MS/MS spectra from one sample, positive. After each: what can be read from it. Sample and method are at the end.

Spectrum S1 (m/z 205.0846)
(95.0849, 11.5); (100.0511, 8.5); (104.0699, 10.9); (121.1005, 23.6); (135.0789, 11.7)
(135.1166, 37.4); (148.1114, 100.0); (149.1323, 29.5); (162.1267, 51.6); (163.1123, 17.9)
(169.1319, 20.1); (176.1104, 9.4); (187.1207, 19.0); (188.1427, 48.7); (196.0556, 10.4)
Best ion formula, uncertain: C12H13O3+. The call may need more than this one scan. Eluted at 4439 s.

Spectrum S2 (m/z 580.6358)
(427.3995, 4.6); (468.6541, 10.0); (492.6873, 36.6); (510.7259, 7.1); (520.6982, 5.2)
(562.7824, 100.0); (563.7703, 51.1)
The ion is C39H82NO+. This scan alone may not settle the call. Eluted at 4441 s.

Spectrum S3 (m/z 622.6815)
(254.2833, 4.9) = C17H36N+; (267.2671, 2.9); (282.3146, 13.5) = C19H40N+; (284.3300, 4.8) = C19H42N+; (296.3303, 4.8) = C20H42N+
(298.3103, 3.1); (300.3250, 100.0) = C19H42NO+; (310.3455, 3.9); (323.3295, 2.5); (338.3767, 3.9)
(352.3928, 2.1); (354.3724, 3.9); (356.3877, 2.1); (604.6780, 2.2); (622.6896, 38.6) = precursor
Best ion formula, uncertain: C42H88NO+. Eluted at 4441 s.

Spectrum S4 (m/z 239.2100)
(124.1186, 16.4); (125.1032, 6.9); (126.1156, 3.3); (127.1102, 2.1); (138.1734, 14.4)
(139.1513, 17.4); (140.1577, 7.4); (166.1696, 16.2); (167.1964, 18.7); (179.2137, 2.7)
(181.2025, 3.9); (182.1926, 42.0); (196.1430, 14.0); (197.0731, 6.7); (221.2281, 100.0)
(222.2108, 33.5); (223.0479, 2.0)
The ion is C14H27N2O+. This scan alone may not settle the call. Some main peaks are unassigned, so the spectrum may be mixed. Eluted at 4451 s.

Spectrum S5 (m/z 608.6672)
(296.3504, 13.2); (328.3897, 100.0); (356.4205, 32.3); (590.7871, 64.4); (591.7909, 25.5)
Best ion formula, uncertain: C41H86NO+. This scan alone may not settle the call. Eluted at 4452 s.

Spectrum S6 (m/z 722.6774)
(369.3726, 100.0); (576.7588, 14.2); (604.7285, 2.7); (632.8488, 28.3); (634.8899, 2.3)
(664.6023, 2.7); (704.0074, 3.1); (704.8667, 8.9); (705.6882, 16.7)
Formula candidates: C49H88NO2+ (28% of fragment height). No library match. Eluted at 4457 s.

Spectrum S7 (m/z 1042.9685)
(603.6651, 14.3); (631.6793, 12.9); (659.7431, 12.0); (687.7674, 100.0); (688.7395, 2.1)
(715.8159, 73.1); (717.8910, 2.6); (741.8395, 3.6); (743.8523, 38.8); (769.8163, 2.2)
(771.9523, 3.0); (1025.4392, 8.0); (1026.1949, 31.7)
Likely formula C67H124O6 ([M+NH4]+, ion C67H128NO6+). Eluted at 4461 s.

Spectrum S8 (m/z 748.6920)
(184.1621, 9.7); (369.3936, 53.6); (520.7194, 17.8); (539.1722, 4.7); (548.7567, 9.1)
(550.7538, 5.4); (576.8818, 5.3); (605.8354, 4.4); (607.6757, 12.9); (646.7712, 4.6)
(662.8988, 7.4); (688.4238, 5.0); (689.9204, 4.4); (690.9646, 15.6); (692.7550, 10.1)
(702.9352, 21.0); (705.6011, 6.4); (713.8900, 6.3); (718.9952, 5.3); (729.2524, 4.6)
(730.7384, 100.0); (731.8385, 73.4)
Best ion formula, uncertain: C51H90NO2+. Eluted at 4462 s.

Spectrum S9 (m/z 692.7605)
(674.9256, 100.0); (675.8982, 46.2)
Likely inorganic or metal-containing ion. Eluted at 4462 s.

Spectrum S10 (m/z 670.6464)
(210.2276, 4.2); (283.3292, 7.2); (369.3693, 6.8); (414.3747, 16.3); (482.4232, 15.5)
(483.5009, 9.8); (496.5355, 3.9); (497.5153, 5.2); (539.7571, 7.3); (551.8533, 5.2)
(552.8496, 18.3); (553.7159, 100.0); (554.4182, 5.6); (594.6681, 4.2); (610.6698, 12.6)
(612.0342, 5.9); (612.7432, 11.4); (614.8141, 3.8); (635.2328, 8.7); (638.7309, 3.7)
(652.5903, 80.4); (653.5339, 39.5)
Best ion formula, uncertain: C45H84NO2+. This scan alone may not settle the call. Eluted at 4466 s.

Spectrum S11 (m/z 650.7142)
(268.2990, 4.5) = C18H38N+; (272.2944, 4.6) = C17H38NO+; (282.3147, 100.0) = C19H40N+; (286.3093, 5.8) = C18H40NO+; (300.3249, 6.9) = C19H42NO+
(310.3459, 3.6); (312.3615, 2.3); (324.3611, 4.8) = C22H46N+; (328.3565, 5.8) = C21H46NO+; (338.3768, 24.6) = C23H48N+
(342.3725, 2.8); (352.3924, 17.7) = C24H50N+; (356.3874, 4.2) = C23H50NO+; (366.4079, 3.8); (394.4393, 2.2)
(412.4499, 2.6); (436.4872, 5.1) = C30H62N+; (478.5332, 2.5); (520.5795, 5.9) = C36H74N+; (562.6271, 4.9) = C39H80N+
(632.7044, 13.1) = C44H90N+; (650.7180, 68.7) = precursor
Likely formula C44H91NO ([M+H]+, ion C44H92NO+). Eluted at 4477 s.

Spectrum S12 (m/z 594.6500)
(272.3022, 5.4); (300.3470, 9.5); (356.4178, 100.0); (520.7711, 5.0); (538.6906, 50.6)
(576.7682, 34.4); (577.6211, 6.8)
Best ion formula, uncertain: C40H84NO+. This scan alone may not settle the call. Eluted at 4483 s.

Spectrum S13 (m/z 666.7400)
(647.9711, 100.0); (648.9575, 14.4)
Likely inorganic or metal-containing ion. This scan alone may not settle the call. Eluted at 4485 s.

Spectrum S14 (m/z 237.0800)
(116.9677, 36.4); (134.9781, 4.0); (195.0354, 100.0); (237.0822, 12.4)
Probably not a sample metabolite as such: calcium adduct ion, CaC8H21O3S+. Eluted at 4489 s.

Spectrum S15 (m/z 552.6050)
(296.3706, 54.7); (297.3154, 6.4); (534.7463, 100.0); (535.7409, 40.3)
Likely inorganic or metal-containing ion. Eluted at 4495 s.

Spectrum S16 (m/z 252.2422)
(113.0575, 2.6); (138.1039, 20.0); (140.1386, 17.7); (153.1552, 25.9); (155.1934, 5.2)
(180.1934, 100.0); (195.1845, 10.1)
The ion is C15H30N3+. This scan alone may not settle the call. Some main peaks are unassigned, so the spectrum may be mixed. Eluted at 4500 s.

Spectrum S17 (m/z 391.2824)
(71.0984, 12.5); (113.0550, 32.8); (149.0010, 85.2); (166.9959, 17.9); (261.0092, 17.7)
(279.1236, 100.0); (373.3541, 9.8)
Best ion formula, uncertain: C24H39O4+. This scan alone may not settle the call. Some main peaks are unassigned, so the spectrum may be mixed. Eluted at 4501 s.

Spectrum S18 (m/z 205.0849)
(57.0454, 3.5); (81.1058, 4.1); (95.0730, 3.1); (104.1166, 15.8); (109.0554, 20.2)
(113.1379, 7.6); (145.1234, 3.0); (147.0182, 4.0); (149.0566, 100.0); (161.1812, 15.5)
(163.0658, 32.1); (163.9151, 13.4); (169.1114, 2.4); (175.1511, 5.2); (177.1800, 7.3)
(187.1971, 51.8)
Best ion formula, uncertain: C12H13O3+. This scan alone may not settle the call. Some main peaks are unassigned, so the spectrum may be mixed. Eluted at 4502 s.

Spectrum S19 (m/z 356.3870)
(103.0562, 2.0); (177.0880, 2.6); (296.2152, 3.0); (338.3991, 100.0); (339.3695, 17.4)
Best ion formula, uncertain: C23H50NO+. This scan alone may not settle the call. Some main peaks are unassigned, so the spectrum may be mixed. Eluted at 4504 s.

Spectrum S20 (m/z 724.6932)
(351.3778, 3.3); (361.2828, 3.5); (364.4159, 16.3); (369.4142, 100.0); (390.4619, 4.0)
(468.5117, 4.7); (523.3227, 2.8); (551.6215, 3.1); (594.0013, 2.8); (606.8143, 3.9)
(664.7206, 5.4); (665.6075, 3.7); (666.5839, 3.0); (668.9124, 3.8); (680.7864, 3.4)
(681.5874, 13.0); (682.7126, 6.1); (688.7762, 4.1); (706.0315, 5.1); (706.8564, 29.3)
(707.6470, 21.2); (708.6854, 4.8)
Best ion formula, uncertain: C49H90NO2+. This scan alone may not settle the call. Eluted at 4504 s.

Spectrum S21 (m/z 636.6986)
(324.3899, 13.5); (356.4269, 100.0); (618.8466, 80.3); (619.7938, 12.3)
Best ion formula, uncertain: C43H90NO+. Eluted at 4508 s.

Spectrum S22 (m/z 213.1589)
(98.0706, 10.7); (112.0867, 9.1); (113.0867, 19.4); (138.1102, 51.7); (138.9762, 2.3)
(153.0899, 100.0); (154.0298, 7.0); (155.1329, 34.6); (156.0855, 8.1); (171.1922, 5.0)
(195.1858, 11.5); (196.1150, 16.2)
The ion is C11H21N2O2+. This scan alone may not settle the call. Some main peaks are unassigned, so the spectrum may be mixed. Eluted at 4510 s.

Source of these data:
Sample origin: Homo sapiens
Mass spectrometer: LTQ Orbitrap Velos
Study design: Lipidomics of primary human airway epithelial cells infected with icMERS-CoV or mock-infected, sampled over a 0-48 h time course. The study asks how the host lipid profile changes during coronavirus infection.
Run details: method: lipidomics LC-MS/MS positive mode, HSS T3 column, LTQ Orbitrap Velos; material: primary human airway epithelial cells; time: 36 h; treatment: mock infection
Project: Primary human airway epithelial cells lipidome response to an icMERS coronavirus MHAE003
